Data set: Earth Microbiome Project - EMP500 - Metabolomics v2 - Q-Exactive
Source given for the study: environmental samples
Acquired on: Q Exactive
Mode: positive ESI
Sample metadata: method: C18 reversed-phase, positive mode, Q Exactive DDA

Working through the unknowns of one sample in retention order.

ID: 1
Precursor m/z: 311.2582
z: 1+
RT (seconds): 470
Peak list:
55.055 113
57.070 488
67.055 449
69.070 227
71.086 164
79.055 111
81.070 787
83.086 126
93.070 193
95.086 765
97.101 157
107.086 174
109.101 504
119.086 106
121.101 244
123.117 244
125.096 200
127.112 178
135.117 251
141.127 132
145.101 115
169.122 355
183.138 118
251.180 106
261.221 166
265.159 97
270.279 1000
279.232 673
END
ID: Composition C19H35O3+; not identified further. Likely class: Fatty Acyls. (p = 1.00).
Fragment ions: 55.055 = C4H7+ | 57.070 = C4H9+ | 67.055 = C5H7+ | 69.070 = C5H9+ | 71.086 = C5H11+ | 79.055 = C6H7+ | 81.070 = C6H9+ | 83.086 = C6H11+ | 93.070 = C7H9+ | 95.086 = C7H11+ | 97.101 = C7H13+ | 107.086 = C8H11+ | 109.101 = C8H13+ | 119.086 = C9H11+ | 123.117 = C9H15+ | 125.096 = C8H13O+ | 127.112 = C8H15O+ | 141.127 = C9H17O+ | 169.122 = C10H17O2+ | 183.138 = C11H19O2+ | 261.221 = C18H29O+ | 279.232 = C18H31O2+

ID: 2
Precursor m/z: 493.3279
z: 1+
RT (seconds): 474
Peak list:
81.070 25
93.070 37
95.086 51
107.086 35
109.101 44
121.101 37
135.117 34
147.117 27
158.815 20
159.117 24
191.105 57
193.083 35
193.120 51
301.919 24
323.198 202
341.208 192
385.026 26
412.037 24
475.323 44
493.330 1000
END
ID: Low-mass fragments fit 109.101 C8H13+, 107.086 C8H11+, 95.086 C7H11+, 93.070 C7H9+, 81.070 C6H9+.

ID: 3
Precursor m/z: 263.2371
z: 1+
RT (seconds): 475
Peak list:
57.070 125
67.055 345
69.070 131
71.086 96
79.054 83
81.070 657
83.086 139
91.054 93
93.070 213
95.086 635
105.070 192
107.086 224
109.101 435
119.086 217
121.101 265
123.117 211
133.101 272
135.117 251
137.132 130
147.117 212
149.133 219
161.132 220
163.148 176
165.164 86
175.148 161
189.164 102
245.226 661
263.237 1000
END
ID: Composition C18H31O+; not identified further. Likely class: Fatty Acyls. (p = 1.00).
Fragment ions: 57.070 = C4H9+ | 67.055 = C5H7+ | 69.070 = C5H9+ | 71.086 = C5H11+ | 79.054 = C6H7+ | 81.070 = C6H9+ | 83.086 = C6H11+ | 91.054 = C7H7+ | 93.070 = C7H9+ | 95.086 = C7H11+ | 105.070 = C8H9+ | 107.086 = C8H11+ | 109.101 = C8H13+ | 119.086 = C9H11+ | 123.117 = C9H15+ | 137.132 = C10H17+ | 149.133 = C11H17+ | 161.132 = C12H17+ | 163.148 = C12H19+ | 165.164 = C12H21+ | 175.148 = C13H19+ | 189.164 = C14H21+ | 245.226 = C18H29+ | 263.237 = precursor

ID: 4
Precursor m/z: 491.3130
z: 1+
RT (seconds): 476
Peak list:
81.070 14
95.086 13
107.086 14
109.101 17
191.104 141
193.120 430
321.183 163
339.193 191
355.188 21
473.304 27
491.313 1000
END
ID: Tentative composition C30H44NaO4+. (p = 0.56).
Fragment ions: 191.104 = C10H16NaO2+ | 193.120 = C10H18NaO2+ | 321.183 = C20H26NaO2+ | 339.193 = C20H28NaO3+ | 355.188 = C20H28NaO4+ | 491.313 = precursor

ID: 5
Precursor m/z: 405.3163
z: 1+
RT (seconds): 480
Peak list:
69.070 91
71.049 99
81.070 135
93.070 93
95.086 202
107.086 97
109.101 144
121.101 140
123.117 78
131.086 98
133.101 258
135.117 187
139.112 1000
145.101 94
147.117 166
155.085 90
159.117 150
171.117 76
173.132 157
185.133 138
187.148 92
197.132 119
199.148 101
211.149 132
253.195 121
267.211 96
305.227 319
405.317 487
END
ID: Tentative composition C29H41O+. This ion alone may not settle the call. (p = 0.75).
Fragment ions: 69.070 = C5H9+ | 71.049 = C4H7O+ | 81.070 = C6H9+ | 93.070 = C7H9+ | 95.086 = C7H11+ | 107.086 = C8H11+ | 109.101 = C8H13+ | 123.117 = C9H15+ | 139.112 = C9H15O+ | 155.085 = C12H11+ | 185.133 = C14H17+ | 187.148 = C14H19+ | 197.132 = C15H17+ | 199.148 = C15H19+ | 211.149 = C16H19+ | 253.195 = C19H25+ | 267.211 = C20H27+ | 305.227 = C23H29+ | 405.317 = precursor

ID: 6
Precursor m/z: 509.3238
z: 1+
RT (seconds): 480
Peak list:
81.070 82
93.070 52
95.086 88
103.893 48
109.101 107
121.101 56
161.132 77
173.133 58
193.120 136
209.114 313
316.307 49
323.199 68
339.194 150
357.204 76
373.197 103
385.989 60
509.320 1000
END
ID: Low-mass fragments fit 161.132 C12H17+, 109.101 C8H13+, 95.086 C7H11+, 93.070 C7H9+, 81.070 C6H9+. Tentative formulas, best first: C30H46NaO5+ 0.12.

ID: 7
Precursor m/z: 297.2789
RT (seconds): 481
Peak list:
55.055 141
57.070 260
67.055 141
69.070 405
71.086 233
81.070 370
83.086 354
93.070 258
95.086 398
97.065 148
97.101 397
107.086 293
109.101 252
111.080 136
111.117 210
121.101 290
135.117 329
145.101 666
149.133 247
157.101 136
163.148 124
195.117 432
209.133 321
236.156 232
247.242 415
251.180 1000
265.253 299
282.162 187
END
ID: Tentative composition C19H37O2+. (p = 0.89).
Fragment ions: 55.055 = C4H7+ | 57.070 = C4H9+ | 67.055 = C5H7+ | 69.070 = C5H9+ | 71.086 = C5H11+ | 81.070 = C6H9+ | 83.086 = C6H11+ | 93.070 = C7H9+ | 95.086 = C7H11+ | 97.065 = C6H9O+ | 97.101 = C7H13+ | 107.086 = C8H11+ | 109.101 = C8H13+ | 111.080 = C7H11O+ | 111.117 = C8H15+ | 149.133 = C11H17+ | 163.148 = C12H19+ | 247.242 = C18H31+ | 265.253 = C18H33O+

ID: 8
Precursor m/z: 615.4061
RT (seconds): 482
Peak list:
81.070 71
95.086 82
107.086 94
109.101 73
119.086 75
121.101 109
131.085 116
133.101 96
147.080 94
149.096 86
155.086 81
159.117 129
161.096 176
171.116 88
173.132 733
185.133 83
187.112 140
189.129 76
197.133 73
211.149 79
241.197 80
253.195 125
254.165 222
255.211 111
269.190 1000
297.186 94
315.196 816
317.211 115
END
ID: Low-mass fragments fit 155.086 C12H11+, 149.096 C10H13O+, 119.086 C9H11+, 109.101 C8H13+, 107.086 C8H11+, 95.086 C7H11+, 81.070 C6H9+. Tentative formulas, best first: C40H55O5+ 0.19.

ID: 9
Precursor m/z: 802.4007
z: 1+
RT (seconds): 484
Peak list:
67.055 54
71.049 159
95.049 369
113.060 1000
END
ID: Low-mass fragments fit 113.060 C6H9O2+, 95.049 C6H7O+, 71.049 C4H7O+, 67.055 C5H7+.

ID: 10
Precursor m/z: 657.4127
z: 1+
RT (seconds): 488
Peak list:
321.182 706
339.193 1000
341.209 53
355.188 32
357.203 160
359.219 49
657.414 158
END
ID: Ion C40H58NaO6+, likely [M+Na]+ of C40H58O6; structure open. (p = 0.74).
Fragment ions: 321.182 = C20H26NaO2+ | 339.193 = C20H28NaO3+ | 341.209 = C20H30NaO3+ | 357.203 = C20H30NaO4+ | 359.219 = C20H32NaO4+ | 657.414 = precursor
Candidates for C40H58O6 [M+Na]+, with the chance of each: CC1=CC2OC(OOC3OC4C=C(C)CCC=C(C)CCC5OC5(C)CCC4=C3C)C(C)=C2CCC2(C)OC2CCC(C)=CCC1 8% | C=C1CCC2C(C)(C)CCCC2(C)C1CC=C(C=O)CC(=O)OC1OC(=O)C(=CCC2C(=C)CCC3C(C)(C)CCCC23C)C1O 3% | none of these 89%

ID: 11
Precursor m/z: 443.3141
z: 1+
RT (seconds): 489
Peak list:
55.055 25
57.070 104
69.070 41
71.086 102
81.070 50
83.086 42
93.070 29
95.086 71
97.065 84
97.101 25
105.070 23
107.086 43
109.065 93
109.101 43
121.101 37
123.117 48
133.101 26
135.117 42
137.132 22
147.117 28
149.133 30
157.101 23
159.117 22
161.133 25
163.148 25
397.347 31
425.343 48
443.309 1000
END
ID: Low-mass fragments fit 163.148 C12H19+, 161.133 C12H17+, 137.132 C10H17+, 123.117 C9H15+, 109.101 C8H13+, 109.065 C7H9O+, 107.086 C8H11+, 105.070 C8H9+, 97.101 C7H13+, 97.065 C6H9O+, 95.086 C7H11+, 93.070 C7H9+, 83.086 C6H11+, 81.070 C6H9+, 71.086 C5H11+, 69.070 C5H9+, 55.055 C4H7+.

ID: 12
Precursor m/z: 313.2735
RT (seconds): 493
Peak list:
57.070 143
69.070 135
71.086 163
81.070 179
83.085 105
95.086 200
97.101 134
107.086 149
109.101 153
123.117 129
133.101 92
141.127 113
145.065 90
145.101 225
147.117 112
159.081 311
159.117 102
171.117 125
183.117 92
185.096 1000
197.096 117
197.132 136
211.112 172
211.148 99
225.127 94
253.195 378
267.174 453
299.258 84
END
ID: Tentative composition C19H37O3+.

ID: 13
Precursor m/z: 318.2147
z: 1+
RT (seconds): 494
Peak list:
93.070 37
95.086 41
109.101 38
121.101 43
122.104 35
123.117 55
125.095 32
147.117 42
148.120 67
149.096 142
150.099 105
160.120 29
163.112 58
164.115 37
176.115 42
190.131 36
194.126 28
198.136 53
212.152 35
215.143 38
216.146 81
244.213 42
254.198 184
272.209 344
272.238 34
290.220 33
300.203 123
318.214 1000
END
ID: Tentative composition C20H29O3+. What was isolated is the M+1 isotope of that ion.

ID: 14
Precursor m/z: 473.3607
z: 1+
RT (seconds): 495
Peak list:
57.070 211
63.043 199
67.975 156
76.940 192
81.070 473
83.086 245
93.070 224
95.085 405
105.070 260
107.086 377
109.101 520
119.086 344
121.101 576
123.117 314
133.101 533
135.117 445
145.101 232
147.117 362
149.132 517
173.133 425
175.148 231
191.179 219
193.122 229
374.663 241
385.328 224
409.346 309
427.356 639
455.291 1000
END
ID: Mass differences fit CH2O2 to 427.356. Low-mass fragments fit 149.132 C11H17+, 123.117 C9H15+, 119.086 C9H11+, 109.101 C8H13+, 107.086 C8H11+, 105.070 C8H9+, 95.085 C7H11+, 93.070 C7H9+, 83.086 C6H11+, 81.070 C6H9+, 57.070 C4H9+.

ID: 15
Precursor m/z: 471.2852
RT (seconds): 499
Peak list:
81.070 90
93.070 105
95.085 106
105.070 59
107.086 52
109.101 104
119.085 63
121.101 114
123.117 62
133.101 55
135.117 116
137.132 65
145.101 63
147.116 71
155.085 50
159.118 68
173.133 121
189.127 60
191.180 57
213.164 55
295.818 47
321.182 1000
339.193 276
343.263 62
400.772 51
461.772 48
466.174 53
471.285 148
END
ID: Low-mass fragments fit 155.085 C12H11+, 137.132 C10H17+, 123.117 C9H15+, 119.085 C9H11+, 109.101 C8H13+, 107.086 C8H11+, 105.070 C8H9+, 95.085 C7H11+, 93.070 C7H9+, 81.070 C6H9+.
